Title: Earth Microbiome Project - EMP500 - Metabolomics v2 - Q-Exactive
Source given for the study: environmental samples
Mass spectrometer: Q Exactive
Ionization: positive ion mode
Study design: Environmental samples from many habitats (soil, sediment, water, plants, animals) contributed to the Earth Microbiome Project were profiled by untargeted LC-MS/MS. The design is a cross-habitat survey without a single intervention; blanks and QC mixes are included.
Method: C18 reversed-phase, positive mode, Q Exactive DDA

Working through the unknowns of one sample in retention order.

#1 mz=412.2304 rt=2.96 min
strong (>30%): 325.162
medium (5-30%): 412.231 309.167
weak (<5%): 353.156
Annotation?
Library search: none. Ranked ion formulas (unconfirmed): C25H34NO2S+, score 0.84; C19H33F3NO5+, score 0.09. The first would be C25H33NO2S as [M+H]+. Assuming C25H34NO2S+: fragments: 353.156 C22H25O2S+, 325.162 C21H25OS+, 309.167 C21H25S+.

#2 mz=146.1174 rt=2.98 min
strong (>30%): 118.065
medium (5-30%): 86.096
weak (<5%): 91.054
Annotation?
The ion is C7H16NO2+. Much of the strong signal is not assigned to this ion.

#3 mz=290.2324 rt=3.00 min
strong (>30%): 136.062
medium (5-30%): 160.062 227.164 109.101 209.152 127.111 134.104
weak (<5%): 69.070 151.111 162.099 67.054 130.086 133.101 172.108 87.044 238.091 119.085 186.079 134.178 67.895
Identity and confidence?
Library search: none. No confident formula. Low-mass fragments fit 136.062 C5H6N5+, 127.111 C8H15O+. Commonly read as 136.062 (protonated adenine), though other structures fit.

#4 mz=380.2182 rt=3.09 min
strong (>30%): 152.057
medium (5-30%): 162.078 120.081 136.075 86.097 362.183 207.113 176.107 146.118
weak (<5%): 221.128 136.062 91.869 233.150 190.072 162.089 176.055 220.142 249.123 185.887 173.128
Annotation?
The ion is C19H30N3O5+. A better scan would help confirm this.

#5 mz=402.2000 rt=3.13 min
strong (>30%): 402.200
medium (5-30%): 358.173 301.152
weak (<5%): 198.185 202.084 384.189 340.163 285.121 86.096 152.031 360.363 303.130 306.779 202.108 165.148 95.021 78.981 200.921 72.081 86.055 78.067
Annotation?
C19H29N3NaO5+; most likely C19H29N3O5 as [M+Na]+. No structure assigned.
Peak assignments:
  402.200 C19H29N3NaO5+ (precursor)
  384.189 C19H27N3NaO4+ (loss of H2O)
  358.173 C17H25N3NaO4+ (loss of C2H4O)
  340.163 C17H23N3NaO3+ (loss of C2H6O2)
  301.152 C15H22N2NaO3+ (loss of C4H7NO2)
  285.121 C14H18N2NaO3+ (loss of C5H11NO2)
  202.084 C10H13NNaO2+
  198.185 C12H24NO+
  86.096 C5H12N+
Structure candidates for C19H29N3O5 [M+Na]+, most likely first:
  0.06 Ile-Phe-Thr, CCC(C)C(N)C(=O)NC(Cc1ccccc1)C(=O)NC(C(=O)O)C(C)O
  0.05 Thr-Phe-Leu, CC(C)CC(NC(=O)C(Cc1ccccc1)NC(=O)C(N)C(C)O)C(=O)O
  0.03 COC(=O)C(Cc1ccccc1)NC(=O)C(NC(=O)C(N)C(C)O)C(C)C (in silico)
  0.86 not listed

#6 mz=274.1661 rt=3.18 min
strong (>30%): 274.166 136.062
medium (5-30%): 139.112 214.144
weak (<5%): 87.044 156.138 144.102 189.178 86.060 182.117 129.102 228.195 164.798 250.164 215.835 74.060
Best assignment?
C14H20N5O+; most likely C14H19N5O as [M+H]+. No structure assigned. A better scan would help confirm this.
Peak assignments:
  274.166 C14H20N5O+ (precursor)
  139.112 C9H15O+ (loss of C5H5N5)
  136.062 C5H6N5+ (loss of C9H14O)
  129.102 C6H13N2O+ (loss of C8H7N3)
  86.060 C4H8NO+ (loss of C10H12N4)
  74.060 C3H8NO+

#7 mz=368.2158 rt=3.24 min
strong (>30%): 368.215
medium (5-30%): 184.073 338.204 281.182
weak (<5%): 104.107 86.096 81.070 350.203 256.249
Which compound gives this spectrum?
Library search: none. No confident formula. Precursor loses CH2O to 338.204. Low-mass fragments fit 104.107 C5H14NO+, 86.096 C5H12N+, 81.070 C6H9+. Commonly read as 104.107 (choline), though other structures fit.

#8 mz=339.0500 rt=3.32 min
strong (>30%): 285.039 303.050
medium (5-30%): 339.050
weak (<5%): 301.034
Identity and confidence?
Ion formula probably C18H11O7+.
Peak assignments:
  339.050 C18H11O7+ (precursor)
  285.039 C15H9O6+ (loss of C3H2O)

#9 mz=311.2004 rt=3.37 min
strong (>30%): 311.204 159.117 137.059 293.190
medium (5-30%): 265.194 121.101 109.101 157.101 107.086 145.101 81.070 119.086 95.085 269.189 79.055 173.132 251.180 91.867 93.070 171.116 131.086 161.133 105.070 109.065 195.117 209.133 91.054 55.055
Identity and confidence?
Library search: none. No confident formula. Precursor loses H2O to 293.190, C2H2O to 269.189, CH2O2 to 265.194, C2H4O2 to 251.180. Low-mass fragments fit 173.132 C13H17+, 161.133 C12H17+, 157.101 C12H13+, 119.086 C9H11+, 109.101 C8H13+, 109.065 C7H9O+, 107.086 C8H11+, 105.070 C8H9+, 95.085 C7H11+, 93.070 C7H9+, 91.054 C7H7+, 81.070 C6H9+, 79.055 C6H7+. Commonly read as 91.054 (benzyl or tropylium), though other structures fit.

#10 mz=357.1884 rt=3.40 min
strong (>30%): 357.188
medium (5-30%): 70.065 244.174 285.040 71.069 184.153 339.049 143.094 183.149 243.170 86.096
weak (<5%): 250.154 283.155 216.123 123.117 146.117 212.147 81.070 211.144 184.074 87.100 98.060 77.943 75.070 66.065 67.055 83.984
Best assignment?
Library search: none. No confident formula. Low-mass fragments fit 123.117 C9H15+, 98.060 C5H8NO+, 86.096 C5H12N+, 81.070 C6H9+, 70.065 C4H8N+, 67.055 C5H7+. Commonly read as 70.065 (proline immonium), though other structures fit.

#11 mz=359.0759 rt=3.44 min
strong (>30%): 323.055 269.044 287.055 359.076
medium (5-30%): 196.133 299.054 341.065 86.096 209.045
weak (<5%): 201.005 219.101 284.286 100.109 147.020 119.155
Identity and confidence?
C18H15O8+; most likely C18H14O8 as [M+H]+. No structure assigned.
Peak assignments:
  359.076 C18H15O8+ (precursor)
  341.065 C18H13O7+ (loss of H2O)
  323.055 C18H11O6+ (loss of 2 H2O)
  299.054 C16H11O6+ (loss of C2H4O2)
  287.055 C15H11O6+ (loss of C3H4O2)
  269.044 C15H9O5+ (loss of C3H6O3)
  209.045 C10H9O5+ (loss of C8H6O3)

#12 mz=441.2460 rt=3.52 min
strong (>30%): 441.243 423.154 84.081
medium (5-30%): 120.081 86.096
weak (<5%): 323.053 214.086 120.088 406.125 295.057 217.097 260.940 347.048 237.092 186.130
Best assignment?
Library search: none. No confident formula. Low-mass fragments fit 120.081 C8H10N+, 86.096 C5H12N+, 84.081 C5H10N+. Commonly read as 120.081 (phenylalanine immonium), 86.096 (leucine or isoleucine immonium), 84.081 (lysine or pipecolate immonium), though other structures fit.

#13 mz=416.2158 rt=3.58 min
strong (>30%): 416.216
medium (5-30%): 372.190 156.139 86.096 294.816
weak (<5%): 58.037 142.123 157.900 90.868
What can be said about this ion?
Ion formula probably C20H31N3NaO5+.
Peak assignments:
  416.216 C20H31N3NaO5+ (precursor)
  372.190 C18H27N3NaO4+ (loss of C2H4O)
  156.139 C9H18NO+
  142.123 C8H16NO+
  86.096 C5H12N+

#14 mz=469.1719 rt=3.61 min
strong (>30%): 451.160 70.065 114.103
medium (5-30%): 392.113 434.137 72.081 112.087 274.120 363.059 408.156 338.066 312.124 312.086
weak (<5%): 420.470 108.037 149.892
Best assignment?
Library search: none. Ranked ion formulas (unconfirmed): C23H25N4O7+, score 0.62. The first would be C23H24N4O7 as [M+H]+. Assuming C23H25N4O7+: peaks explained: 451.160 C23H23N4O6+, 408.156 C22H22N3O5+, 392.113 C22H18NO6+, 338.066 C18H12NO6+, 312.124 C18H18NO4+, 312.086 C17H14NO5+, 114.103 C5H12N3+, 112.087 C5H10N3+, 72.081 C4H10N+, 70.065 C4H8N+. Precursor loses H2O to 451.160.

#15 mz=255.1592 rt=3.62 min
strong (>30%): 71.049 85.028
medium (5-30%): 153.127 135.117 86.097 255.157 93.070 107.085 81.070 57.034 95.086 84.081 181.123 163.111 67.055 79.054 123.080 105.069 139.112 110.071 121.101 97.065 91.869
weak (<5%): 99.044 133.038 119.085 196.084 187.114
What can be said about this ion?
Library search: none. No confident formula. Low-mass fragments fit 153.127 C10H17O+, 123.080 C8H11O+, 110.071 C5H8N3+, 107.085 C8H11+, 97.065 C6H9O+, 95.086 C7H11+, 93.070 C7H9+, 86.097 C5H12N+, 85.028 C4H5O2+, 84.081 C5H10N+, 81.070 C6H9+, 79.054 C6H7+, 71.049 C4H7O+, 67.055 C5H7+, 57.034 C3H5O+. Commonly read as 86.097 (leucine or isoleucine immonium), though other structures fit.

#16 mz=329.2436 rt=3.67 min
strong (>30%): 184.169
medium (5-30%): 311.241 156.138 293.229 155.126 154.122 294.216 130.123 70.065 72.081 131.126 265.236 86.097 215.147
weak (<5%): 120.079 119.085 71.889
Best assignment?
Ion formula probably C17H33N2O4+. This ion alone may not settle the call.
Peak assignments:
  184.169 C11H22NO+ (loss of C6H11NO3)
  156.138 C9H18NO+ (loss of C8H15NO3)
  154.122 C9H16NO+ (loss of C8H17NO3)
  130.123 C7H16NO+ (loss of C10H17NO3)
  119.085 C9H11+
  86.097 C5H12N+
  72.081 C4H10N+
  70.065 C4H8N+

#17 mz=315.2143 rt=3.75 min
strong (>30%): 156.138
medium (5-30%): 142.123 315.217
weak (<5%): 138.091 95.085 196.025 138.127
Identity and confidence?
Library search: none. No confident formula. Low-mass fragments fit 156.138 C9H18NO+, 142.123 C8H16NO+.

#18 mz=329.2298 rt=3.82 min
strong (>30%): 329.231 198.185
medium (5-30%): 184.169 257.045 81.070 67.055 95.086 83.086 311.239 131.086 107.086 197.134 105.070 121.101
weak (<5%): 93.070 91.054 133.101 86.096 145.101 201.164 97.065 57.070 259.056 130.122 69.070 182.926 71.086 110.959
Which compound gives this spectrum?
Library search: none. No confident formula. Low-mass fragments fit 130.122 C7H16NO+, 107.086 C8H11+, 105.070 C8H9+, 97.065 C6H9O+, 95.086 C7H11+, 91.054 C7H7+, 86.096 C5H12N+, 83.086 C6H11+, 81.070 C6H9+, 71.086 C5H11+, 69.070 C5H9+, 67.055 C5H7+.

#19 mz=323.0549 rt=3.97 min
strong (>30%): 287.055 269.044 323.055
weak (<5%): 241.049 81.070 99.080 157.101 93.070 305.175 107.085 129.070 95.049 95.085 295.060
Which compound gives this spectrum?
The ion is C18H11O6+.
